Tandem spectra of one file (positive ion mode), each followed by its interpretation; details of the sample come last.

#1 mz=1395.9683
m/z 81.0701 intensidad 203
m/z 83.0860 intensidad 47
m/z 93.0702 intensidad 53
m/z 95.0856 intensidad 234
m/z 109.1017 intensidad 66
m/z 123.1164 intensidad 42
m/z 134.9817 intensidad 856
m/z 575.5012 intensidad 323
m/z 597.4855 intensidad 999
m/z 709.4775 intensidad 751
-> Ion formula C76H142NaO16P2+; adduct and structure open. This ion alone may not settle the call. Some main peaks are unassigned, so the spectrum may be mixed. It comes off at 419 s.

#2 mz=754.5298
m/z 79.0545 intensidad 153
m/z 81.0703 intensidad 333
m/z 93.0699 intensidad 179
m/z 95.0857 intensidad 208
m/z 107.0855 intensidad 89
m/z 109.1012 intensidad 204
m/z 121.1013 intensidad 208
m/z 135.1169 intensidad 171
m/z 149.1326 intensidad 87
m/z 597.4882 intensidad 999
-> Small ions: 121.1013 C9H13+, 109.1012 C8H13+, 95.0857 C7H11+, 93.0699 C7H9+, 81.0703 C6H9+. It comes off at 421 s.

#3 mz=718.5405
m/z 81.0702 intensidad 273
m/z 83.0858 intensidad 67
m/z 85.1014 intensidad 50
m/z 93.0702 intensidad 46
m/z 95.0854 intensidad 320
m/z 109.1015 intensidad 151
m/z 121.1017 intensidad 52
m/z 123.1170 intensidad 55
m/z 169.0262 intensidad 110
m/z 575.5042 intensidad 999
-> Tentatively 1-palmitoyl-2-linoleoyl-glycero-3-phosphoethanol, CCCCCC=CCC=CCCCCCCCC(=O)OC(COC(=O)CCCCCCCCCCCCCCC)COP(=O)(O)OCC or a related isomer (C39H73O8P, [M+NH4]+). Likely class: Glycerophospholipids. (p = 0.64). It comes off at 422 s.
Chance of each structure for C39H73O8P [M+NH4]+: 1-palmitoyl-2-linoleoyl-glycero-3-phosphoethanol, CCCCCC=CCC=CCCCCCCCC(=O)OC(COC(=O)CCCCCCCCCCCCCCC)COP(=O)(O)OCC: 64% | CCCCCC=CCC=CCCCCCCCC(=O)OCC(COP(=O)(O)OCC)OC(=O)CCCCCCCCCCCCCCC: 10% | CCCCCCCC=CCCCCCCCC(=O)OCC(COP(=O)(O)OCC)OC(=O)CCCCCCCC=CCCCCCCC: 3% | none of these: 23%

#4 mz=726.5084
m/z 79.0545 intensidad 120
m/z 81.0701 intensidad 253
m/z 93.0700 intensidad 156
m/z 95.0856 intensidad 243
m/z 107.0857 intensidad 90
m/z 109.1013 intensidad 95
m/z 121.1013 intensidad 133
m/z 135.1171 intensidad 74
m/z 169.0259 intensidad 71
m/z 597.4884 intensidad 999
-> Tentatively CCC=CCC=CCC=CCCCCCCCC(=O)OC(COC(=O)CCCCCCCC=CCC=CCCCCC)COP(=O)(O)OC or a related isomer (C40H69O8P, [M+NH4]+). Likely class: Glycerophospholipids. (p = 0.66). It comes off at 430 s.
Chance of each structure for C40H69O8P [M+NH4]+: CCC=CCC=CCC=CCCCCCCCC(=O)OC(COC(=O)CCCCCCCC=CCC=CCCCCC)COP(=O)(O)OC: 66% | CCC=CCC=CCC=CCCCCCCCCCC(=O)OC(COC(=O)CCCCCCCC=CCC=CCCC)COP(=O)(O)OC: 4% | none of these: 30%

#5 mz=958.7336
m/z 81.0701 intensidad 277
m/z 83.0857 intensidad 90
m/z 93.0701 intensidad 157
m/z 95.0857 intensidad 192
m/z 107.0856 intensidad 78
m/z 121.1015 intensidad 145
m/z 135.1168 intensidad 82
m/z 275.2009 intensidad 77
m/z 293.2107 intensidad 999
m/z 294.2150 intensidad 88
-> Small ions: 121.1015 C9H13+, 95.0857 C7H11+, 93.0701 C7H9+, 83.0857 C6H11+, 81.0701 C6H9+. It comes off at 432 s.

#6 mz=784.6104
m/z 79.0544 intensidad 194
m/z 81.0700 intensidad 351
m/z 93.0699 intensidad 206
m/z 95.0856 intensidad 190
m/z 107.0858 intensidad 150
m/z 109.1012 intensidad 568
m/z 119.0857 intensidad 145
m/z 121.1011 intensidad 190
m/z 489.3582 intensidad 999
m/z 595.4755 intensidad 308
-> Small ions: 109.1012 C8H13+, 95.0856 C7H11+, 93.0699 C7H9+, 81.0700 C6H9+, 79.0544 C6H7+. It comes off at 434 s.

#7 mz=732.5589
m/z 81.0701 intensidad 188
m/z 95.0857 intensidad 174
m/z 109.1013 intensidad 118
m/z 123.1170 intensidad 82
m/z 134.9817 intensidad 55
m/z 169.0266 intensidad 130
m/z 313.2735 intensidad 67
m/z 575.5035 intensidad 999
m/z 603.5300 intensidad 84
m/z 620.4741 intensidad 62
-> Small ions: 123.1170 C9H15+, 109.1013 C8H13+, 95.0857 C7H11+, 81.0701 C6H9+. It comes off at 436 s.

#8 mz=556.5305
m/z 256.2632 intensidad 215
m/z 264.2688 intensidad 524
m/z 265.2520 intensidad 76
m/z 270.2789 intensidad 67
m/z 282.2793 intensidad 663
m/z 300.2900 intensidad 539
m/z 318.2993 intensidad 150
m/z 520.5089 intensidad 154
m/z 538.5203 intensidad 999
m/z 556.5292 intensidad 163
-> Losses from the precursor: H2O to 538.5203, 2 H2O to 520.5089. Probably Cer 34:0;O3, C34H69NO4, as [M+H]+. (p = 0.78). It comes off at 437 s.

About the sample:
Organism or sample type: Cucumis melo
Mass spectrometer: Q Exactive
Preparation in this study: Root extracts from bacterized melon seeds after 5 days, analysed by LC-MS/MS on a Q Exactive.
Setting: root position: inicio
Time: 5 days
Material: seed root
Treatment: uninoculated control
Project: Bacterized roots 3
Keywords: bacterial interactions
MassIVE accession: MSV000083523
